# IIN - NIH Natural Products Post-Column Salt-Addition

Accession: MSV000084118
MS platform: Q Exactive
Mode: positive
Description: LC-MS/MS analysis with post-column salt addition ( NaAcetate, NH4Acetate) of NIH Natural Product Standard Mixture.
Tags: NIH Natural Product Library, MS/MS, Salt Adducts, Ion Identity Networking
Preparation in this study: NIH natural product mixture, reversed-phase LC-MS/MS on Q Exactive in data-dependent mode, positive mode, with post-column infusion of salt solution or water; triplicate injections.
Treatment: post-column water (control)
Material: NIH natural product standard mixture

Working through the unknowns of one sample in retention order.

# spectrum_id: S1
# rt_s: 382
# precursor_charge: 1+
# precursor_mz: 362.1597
203.070	999 (C12H11O3+ (loss of C7H13NO3))
245.081	125 (C14H13O4+ (loss of C5H11NO2))
187.039	103 (C11H7O3+ (loss of C8H17NO3))
175.039	27
END
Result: [M+NH4]+ of C19H20O6; probably Lasepitin, CC=C(C)C(=O)OC1c2c(ccc3ccc(=O)oc23)OC(C)(C)C1O or a near isomer.
Candidates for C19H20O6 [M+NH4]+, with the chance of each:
  Lasepitin, CC=C(C)C(=O)OC1c2c(ccc3ccc(=O)oc23)OC(C)(C)C1O, p=39%
  CC(C)=CC(=O)OC1c2c(ccc3ccc(=O)oc23)OC(C)(C)C1O, p=11%
  Isolaserpitin, CC=C(C)C(=O)OC1C(O)c2c(ccc3ccc(=O)oc23)OC1(C)C, p=9%
  not listed, p=41%

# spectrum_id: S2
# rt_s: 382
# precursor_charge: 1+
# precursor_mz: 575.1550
575.154	999 (C31H27O11+ (precursor))
517.112	360 (C28H21O10+ (loss of C3H6O))
502.089	113 (C27H18O10+•)
560.134	58
476.111	56 (C26H20O9+•)
491.133	41 (C27H23O9+ (loss of C4H4O2))
474.093	36 (C26H18O9+•)
533.143	26 (C29H25O10+ (loss of C2H2O))
418.066	23
503.097	18 (C27H19O10+ (loss of C4H8O))
481.164	15
243.131	14
440.217	14
221.878	14
136.094	14
END
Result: Tentatively Aurasperone F, COc1cc(OC)c2c(O)c3c(=O)cc(C)oc3c(-c3c(O)cc4cc5c(c(O)c4c3OC)C(=O)CC(C)(O)O5)c2c1 or a related isomer (C31H26O11, [M+H]+).
Candidates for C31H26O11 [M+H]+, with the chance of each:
  Aurasperone F, COc1cc(OC)c2c(O)c3c(=O)cc(C)oc3c(-c3c(O)cc4cc5c(c(O)c4c3OC)C(=O)CC(C)(O)O5)c2c1, p=18%
  COc1cc(OC)c2c(O)c3c(c(-c4c(O)cc5cc(O)c6c(=O)cc(C)oc6c5c4OC)c2c1)OC(C)(O)CC3=O, p=9%
  Nigerasperone C, COc1cc(OC)c2c(O)c3c(c(-c4c(OC)c5c(O)c6c(O)cc(C)oc6cc5cc4=O)c2c1)OC(C)(O)CC3=O, p=6%
  not listed, p=67%

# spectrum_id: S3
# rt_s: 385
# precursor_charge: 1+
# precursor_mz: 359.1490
327.122	999 (C19H19O5+ (loss of CH4O))
285.076	403 (C16H13O5+ (loss of C4H10O))
271.096	235 (C16H15O4+ (loss of C4H8O2))
243.101	87 (C15H15O3+ (loss of C5H8O3))
273.076	76 (C15H13O5+ (loss of C5H10O))
151.039	46 (C8H7O3+)
294.089	45
309.112	43 (C19H17O4+ (loss of CH6O2))
177.091	38
345.134	31
285.110	31
359.149	28 (C20H23O6+ (precursor))
271.061	26
270.088	24
163.075	18
83.013	18
281.118	17
259.060	16
299.126	13
149.096	12
257.080	11
178.099	11
189.055	11
END
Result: Tentatively Aspergillusether B, CC=C(C)c1cc(O)c(C)c(O)c1Oc1cc(O)cc(C)c1C(=O)OC (C20H22O6, [M+H]+). Class: Benzene and substituted derivatives.
Candidates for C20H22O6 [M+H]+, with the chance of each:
  Aspergillusether B, CC=C(C)c1cc(O)c(C)c(O)c1Oc1cc(O)cc(C)c1C(=O)OC, p=62%
  not listed, p=38%

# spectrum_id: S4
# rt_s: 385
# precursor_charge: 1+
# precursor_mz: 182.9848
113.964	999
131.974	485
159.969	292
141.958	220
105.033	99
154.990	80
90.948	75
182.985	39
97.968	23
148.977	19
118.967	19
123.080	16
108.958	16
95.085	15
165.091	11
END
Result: Likely inorganic or metal-containing ion.

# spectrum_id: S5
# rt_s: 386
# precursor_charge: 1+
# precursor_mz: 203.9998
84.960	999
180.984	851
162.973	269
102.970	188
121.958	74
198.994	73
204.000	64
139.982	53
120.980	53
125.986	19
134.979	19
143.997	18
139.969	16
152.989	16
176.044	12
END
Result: Likely inorganic or metal-containing ion.

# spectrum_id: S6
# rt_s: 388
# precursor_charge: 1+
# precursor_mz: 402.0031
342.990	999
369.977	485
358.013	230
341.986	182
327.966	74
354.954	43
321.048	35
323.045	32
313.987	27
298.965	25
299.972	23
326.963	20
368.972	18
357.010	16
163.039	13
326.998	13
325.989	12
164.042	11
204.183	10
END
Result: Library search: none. Formula: undetermined. Neutral losses: CH4O to 369.977, CO2 to 358.013.

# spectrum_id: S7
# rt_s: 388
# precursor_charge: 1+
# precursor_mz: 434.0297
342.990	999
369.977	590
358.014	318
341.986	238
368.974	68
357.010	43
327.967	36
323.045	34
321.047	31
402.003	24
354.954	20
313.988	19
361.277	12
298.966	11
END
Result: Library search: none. Candidate ion formulas, none certain: C9H18NNaO15P+ (83% of fragment height).

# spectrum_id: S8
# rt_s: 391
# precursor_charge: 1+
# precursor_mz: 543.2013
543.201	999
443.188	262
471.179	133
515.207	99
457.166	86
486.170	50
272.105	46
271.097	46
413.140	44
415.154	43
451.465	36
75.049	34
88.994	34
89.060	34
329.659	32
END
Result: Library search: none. Candidate ion formulas, none certain: C27H36NaO8S+ (79% of fragment height). Neutral losses: CO to 515.207. Fragments with one fitting formula: 89.060 C4H9O2+.

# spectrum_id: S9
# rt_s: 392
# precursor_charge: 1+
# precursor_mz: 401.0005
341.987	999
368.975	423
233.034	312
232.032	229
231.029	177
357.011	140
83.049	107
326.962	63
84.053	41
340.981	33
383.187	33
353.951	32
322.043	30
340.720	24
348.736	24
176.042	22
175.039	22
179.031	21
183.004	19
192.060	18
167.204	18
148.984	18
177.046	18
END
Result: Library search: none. Formula: undetermined. Neutral losses: CH4O to 368.975, CO2 to 357.011. Fragments with one fitting formula: 83.049 C5H7O+.

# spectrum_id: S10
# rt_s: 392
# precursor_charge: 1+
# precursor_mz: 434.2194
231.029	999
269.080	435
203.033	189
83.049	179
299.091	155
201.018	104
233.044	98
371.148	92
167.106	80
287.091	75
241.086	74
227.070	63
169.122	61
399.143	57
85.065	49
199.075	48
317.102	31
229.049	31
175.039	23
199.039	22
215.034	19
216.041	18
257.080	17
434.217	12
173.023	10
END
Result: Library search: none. Formula: undetermined. Fragments with one fitting formula: 169.122 C10H17O2+, 83.049 C5H7O+.

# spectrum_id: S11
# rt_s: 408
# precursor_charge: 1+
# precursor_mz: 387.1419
83.049	999 (C5H7O+)
185.117	558 (C10H17O3+)
167.106	121 (C10H15O2+)
188.092	91
200.092	37
269.081	37
203.033	32
101.060	30
241.085	19
204.834	19
141.816	18
342.717	17
101.137	17
END
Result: C21H23O7+; most likely C21H22O7 as [M+H]+. No structure assigned.
Candidates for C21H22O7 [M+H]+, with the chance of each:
  CC=C(C)C(=O)OC(COc1c2ccoc2cc2oc(=O)ccc12)C(C)(C)O, p=29%
  CC=C(C)C(=O)OC(C)(C)C(O)COc1c2ccoc2cc2oc(=O)ccc12 (in silico), p=3%
  not listed, p=68%

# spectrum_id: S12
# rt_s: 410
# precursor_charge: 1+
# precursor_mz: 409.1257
309.073	999 (C16H14NaO5+ (loss of C5H8O2))
409.126	320 (C21H22NaO7+ (precursor))
225.015	145 (C11H6NaO4+ (loss of C10H16O3))
224.008	80
251.070	68 (C16H11O3+ (loss of C5H11NaO4))
391.190	21
269.079	16
393.050	16
296.901	15
136.043	14
80.948	14
END
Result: [M+Na]+ of C21H22O7; probably CC=C(C)C(=O)OC(COc1c2occc2cc2ccc(=O)oc12)C(C)(C)O or a near isomer.
Candidates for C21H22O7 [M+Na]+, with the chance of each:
  CC=C(C)C(=O)OC(COc1c2occc2cc2ccc(=O)oc12)C(C)(C)O, p=14%
  CC=C(C)C(=O)OC(C)(C)C(O)COc1c2occc2cc2ccc(=O)oc12, p=6%
  not listed, p=80%

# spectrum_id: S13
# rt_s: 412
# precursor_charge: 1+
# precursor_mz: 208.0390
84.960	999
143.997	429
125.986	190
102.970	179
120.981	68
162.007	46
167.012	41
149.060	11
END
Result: Probably not a sample metabolite as such: calcium adduct ion, CaC7H10N3O2+.

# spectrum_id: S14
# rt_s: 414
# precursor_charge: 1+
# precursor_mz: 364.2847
301.216	999 (C20H29O2+ (loss of C2H9NO))
319.225	304
273.220	247 (C19H29O+ (loss of C3H9NO2))
189.126	161 (C13H17O+ (loss of C9H21NO2))
313.037	105
259.207	70
364.288	49 (C22H38NO3+ (precursor))
317.135	44
135.080	38
END
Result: C22H38NO3+; most likely C22H34O3 as [M+NH4]+. No structure assigned.

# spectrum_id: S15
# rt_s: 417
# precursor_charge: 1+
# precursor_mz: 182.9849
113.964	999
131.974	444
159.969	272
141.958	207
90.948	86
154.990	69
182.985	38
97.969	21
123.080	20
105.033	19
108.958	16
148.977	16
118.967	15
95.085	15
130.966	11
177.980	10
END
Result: Likely inorganic or metal-containing ion.

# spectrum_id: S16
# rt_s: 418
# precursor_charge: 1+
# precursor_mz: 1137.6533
86.096	999 (C5H12N+)
84.081	821 (C5H10N+)
228.170	509 (C11H22N3O2+)
268.165	435 (C13H22N3O3+)
98.060	374 (C5H8NO+)
256.165	212 (C12H22N3O3+)
115.087	194 (C5H11N2O+)
350.206	186
359.196	186 (C20H27N2O4+)
211.144	122 (C11H19N2O2+)
367.234	119
155.082	116 (C7H11N2O2+)
210.159	112 (C11H20N3O+)
112.076	105 (C6H10NO+)
140.071	103 (C7H10NO2+)
116.071	90 (C5H10NO2+)
183.149	85 (C10H19N2O+)
377.206	80
162.076	75 (C6H12NO4+)
120.080	70 (C8H10N+)
173.092	70 (C7H13N2O3+)
341.185	60 (C20H25N2O3+)
1137.649	51 (C57H89N10O14+ (precursor))
180.102	51 (C10H14NO2+)
286.176	51
654.348	49
171.076	46 (C7H11N2O3+)
127.087	43 (C6H11N2O+)
142.097	42 (C6H12N3O+)
143.082	41 (C6H11N2O2+)
266.150	34
541.260	34
208.134	33
387.192	33
225.124	31
410.239	31
END
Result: Tentatively CCC(C)C1NC(=O)C(CCC(N)=O)N(C)C(=O)C(C(C)C)N(C)C(=O)CNC(=O)C2CCCN2C(=O)C(Cc2ccccc2)NC(=O)C(C(C)CC)OC(=O)C(CCC(=O)O)N(C)C(=O)C(C(C)C)NC(=O)C2CCCCN2C1=O or a related isomer (C57H88N10O14, [M+H]+).
Candidates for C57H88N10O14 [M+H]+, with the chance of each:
  CCC(C)C1NC(=O)C(CCC(N)=O)N(C)C(=O)C(C(C)C)N(C)C(=O)CNC(=O)C2CCCN2C(=O)C(Cc2ccccc2)NC(=O)C(C(C)CC)OC(=O)C(CCC(=O)O)N(C)C(=O)C(C(C)C)NC(=O)C2CCCCN2C1=O, p=63%
  not listed, p=37%
